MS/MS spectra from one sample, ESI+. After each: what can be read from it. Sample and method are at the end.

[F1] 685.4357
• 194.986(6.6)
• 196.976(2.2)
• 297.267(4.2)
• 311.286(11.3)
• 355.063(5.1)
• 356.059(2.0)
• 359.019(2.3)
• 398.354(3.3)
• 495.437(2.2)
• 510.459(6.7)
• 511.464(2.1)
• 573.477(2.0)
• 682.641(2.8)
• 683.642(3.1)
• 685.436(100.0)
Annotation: Ion formula probably C42H63NaO4P+. Another ion of the same compound would help confirm this. It comes off at 7.0 min.

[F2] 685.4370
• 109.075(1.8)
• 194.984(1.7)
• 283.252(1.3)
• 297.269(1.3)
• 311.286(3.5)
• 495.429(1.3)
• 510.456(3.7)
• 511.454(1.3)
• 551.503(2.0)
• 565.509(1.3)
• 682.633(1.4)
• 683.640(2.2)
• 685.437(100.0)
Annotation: Ion formula probably C37H67O7P2+. This scan alone may not settle the call. It comes off at 7.0 min.

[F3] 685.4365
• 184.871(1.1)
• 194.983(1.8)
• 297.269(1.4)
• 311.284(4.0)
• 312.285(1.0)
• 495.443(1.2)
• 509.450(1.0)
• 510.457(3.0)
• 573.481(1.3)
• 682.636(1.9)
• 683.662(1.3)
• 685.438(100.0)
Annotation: Ion formula probably C37H67O7P2+. This scan alone may not settle the call. It comes off at 7.0 min.

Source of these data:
Instrument: impact HD
Run type: pooled QC
Dataset: Human Skin Microbiome Isolates
Repository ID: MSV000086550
